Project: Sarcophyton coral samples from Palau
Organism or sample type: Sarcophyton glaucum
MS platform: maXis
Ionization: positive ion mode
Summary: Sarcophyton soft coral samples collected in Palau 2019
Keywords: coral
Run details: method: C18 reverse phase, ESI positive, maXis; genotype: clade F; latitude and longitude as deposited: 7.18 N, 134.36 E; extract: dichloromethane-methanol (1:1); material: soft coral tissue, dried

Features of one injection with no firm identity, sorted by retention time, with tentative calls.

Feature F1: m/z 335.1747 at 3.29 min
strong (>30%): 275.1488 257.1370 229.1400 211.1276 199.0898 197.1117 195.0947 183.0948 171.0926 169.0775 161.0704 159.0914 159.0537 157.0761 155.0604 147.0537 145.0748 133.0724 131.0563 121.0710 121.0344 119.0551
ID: Fragments with one fitting formula: 159.0914 C10H11N2+, 157.0761 C10H9N2+. No formula scored well. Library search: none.

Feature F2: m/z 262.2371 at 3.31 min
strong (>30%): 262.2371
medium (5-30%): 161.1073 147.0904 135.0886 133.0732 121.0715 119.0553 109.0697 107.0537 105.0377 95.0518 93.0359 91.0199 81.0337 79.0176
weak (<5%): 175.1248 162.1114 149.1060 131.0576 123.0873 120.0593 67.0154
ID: No formula scored well. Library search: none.

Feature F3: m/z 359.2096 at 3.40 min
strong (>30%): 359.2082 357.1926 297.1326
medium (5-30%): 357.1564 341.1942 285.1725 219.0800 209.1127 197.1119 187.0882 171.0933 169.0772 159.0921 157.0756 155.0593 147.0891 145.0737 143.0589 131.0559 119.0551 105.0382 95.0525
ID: Fragments with one fitting formula: 159.0921 C10H11N2+, 157.0756 C10H9N2+. No formula scored well. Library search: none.

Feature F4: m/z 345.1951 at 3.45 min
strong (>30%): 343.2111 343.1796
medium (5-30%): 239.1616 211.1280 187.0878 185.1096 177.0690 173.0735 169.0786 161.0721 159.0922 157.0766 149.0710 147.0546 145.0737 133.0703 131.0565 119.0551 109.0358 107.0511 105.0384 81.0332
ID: Fragments with one fitting formula: 159.0922 C10H11N2+, 157.0766 C10H9N2+, 81.0332 C5H5O+. No formula scored well. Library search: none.

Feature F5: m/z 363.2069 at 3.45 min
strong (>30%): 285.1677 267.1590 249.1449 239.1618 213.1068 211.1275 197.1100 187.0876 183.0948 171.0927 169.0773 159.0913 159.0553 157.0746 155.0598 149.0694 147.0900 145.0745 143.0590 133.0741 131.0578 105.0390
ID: Fragments with one fitting formula: 159.0913 C10H11N2+. No formula scored well. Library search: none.

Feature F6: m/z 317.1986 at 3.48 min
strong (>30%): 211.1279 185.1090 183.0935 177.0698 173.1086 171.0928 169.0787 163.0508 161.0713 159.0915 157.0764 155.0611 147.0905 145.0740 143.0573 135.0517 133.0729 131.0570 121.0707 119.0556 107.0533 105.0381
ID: Fragments with one fitting formula: 159.0915 C10H11N2+, 157.0764 C10H9N2+. No formula scored well. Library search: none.

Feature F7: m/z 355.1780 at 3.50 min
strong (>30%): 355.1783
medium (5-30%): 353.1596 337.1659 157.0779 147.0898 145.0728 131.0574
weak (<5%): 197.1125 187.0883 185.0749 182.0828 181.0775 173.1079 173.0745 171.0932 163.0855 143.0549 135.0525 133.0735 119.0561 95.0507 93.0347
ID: Losses from the precursor: H2O to 337.1659. Fragments with one fitting formula: 173.1079 C11H13N2+. No formula scored well. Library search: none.

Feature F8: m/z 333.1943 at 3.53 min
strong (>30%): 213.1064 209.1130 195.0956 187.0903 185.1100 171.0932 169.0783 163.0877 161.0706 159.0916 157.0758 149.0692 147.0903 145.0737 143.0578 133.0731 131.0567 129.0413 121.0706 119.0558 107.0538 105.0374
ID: Fragments with one fitting formula: 159.0916 C10H11N2+, 157.0758 C10H9N2+. No formula scored well. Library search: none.

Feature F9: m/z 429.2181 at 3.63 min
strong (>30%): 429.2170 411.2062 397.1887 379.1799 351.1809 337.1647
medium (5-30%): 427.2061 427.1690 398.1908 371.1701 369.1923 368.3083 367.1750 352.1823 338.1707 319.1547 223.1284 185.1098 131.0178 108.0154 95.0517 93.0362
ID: Tentative composition C27H29N2O3+.

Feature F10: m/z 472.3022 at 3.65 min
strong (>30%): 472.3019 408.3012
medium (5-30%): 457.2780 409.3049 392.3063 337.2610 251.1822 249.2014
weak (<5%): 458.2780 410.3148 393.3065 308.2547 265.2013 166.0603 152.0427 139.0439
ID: Candidate ion formulas, none certain: C25H47NO3PS+ (score 0.09, explains 68%). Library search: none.

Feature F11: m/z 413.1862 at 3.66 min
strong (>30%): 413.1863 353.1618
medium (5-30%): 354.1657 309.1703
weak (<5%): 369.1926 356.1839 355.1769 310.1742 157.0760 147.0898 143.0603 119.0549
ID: Tentative composition C26H25N2O3+. This scan alone may not settle the call.

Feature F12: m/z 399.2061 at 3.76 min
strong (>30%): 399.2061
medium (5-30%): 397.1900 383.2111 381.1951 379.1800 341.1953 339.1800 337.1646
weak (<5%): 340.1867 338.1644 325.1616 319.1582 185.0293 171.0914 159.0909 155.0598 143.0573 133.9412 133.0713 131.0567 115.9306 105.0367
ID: Losses from the precursor: H2O to 381.1951. Fragments with one fitting formula: 171.0914 C11H11N2+. No formula scored well. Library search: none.

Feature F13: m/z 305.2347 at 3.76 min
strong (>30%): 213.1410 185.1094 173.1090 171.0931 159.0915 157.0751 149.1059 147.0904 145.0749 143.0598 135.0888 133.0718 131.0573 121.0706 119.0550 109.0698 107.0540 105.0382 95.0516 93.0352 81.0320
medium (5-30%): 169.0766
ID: Fragments with one fitting formula: 159.0915 C10H11N2+. No formula scored well. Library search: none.

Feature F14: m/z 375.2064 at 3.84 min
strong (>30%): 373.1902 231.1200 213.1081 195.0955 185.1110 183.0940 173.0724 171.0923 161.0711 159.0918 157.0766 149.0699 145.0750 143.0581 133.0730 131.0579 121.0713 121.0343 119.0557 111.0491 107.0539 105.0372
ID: Fragments with one fitting formula: 171.0923 C11H11N2+, 159.0918 C10H11N2+, 157.0766 C10H9N2+. No formula scored well. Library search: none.

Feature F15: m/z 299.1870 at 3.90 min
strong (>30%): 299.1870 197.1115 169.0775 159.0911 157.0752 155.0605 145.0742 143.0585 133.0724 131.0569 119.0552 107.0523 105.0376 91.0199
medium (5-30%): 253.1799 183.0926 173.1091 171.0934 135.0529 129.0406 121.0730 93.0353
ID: Losses from the precursor: CH2O2 to 253.1799. Fragments with one fitting formula: 159.0911 C10H11N2+. No formula scored well. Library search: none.

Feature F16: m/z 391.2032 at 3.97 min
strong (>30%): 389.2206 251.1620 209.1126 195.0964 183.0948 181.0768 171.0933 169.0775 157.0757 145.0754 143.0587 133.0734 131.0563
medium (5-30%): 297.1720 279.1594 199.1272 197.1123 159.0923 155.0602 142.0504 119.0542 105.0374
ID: Fragments with one fitting formula: 157.0757 C10H9N2+, 145.0754 C9H9N2+, 142.0504 C6H8NO3+. No formula scored well. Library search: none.

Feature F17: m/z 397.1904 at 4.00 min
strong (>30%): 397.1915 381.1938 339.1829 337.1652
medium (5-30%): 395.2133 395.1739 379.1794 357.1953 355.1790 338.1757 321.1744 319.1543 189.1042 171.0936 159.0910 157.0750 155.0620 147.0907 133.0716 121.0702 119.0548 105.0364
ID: No formula scored well. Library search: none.

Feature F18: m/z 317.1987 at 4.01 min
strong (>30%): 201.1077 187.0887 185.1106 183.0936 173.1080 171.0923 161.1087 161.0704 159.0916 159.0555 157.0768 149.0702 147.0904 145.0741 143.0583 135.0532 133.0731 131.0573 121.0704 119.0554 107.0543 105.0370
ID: Fragments with one fitting formula: 173.1080 C11H13N2+, 171.0923 C11H11N2+, 159.0916 C10H11N2+. No formula scored well. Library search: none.

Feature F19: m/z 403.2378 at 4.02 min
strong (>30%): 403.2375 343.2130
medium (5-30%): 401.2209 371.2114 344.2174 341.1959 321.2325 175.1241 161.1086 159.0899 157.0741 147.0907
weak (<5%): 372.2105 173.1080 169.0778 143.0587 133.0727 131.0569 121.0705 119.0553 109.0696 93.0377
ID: Losses from the precursor: CH4O to 371.2114. Fragments with one fitting formula: 173.1080 C11H13N2+. No formula scored well. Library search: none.

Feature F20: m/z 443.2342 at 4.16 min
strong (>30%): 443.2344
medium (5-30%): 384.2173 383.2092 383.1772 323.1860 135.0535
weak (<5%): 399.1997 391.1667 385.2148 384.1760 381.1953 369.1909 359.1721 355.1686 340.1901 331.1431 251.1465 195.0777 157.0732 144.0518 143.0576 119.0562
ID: Tentative composition C28H31N2O3+.

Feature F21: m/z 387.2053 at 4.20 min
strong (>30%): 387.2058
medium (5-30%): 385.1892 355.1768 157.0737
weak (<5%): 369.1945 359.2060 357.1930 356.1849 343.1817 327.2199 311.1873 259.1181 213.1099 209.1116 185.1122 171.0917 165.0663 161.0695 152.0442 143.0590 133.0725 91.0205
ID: Losses from the precursor: H2O to 369.1945, CH2O to 357.1930. Fragments with one fitting formula: 171.0917 C11H11N2+. Candidate ion formulas, none certain: C18H32N2O5P+ (score 0.16, explains 57%). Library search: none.

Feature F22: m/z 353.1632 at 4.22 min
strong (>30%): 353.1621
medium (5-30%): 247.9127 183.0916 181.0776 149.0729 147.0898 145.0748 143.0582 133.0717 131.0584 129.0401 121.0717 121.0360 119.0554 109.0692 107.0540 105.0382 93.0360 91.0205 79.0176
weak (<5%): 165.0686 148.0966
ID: Fragments with one fitting formula: 148.0966 C6H14NO3+, 79.0176 C5H3O+. No formula scored well. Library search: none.
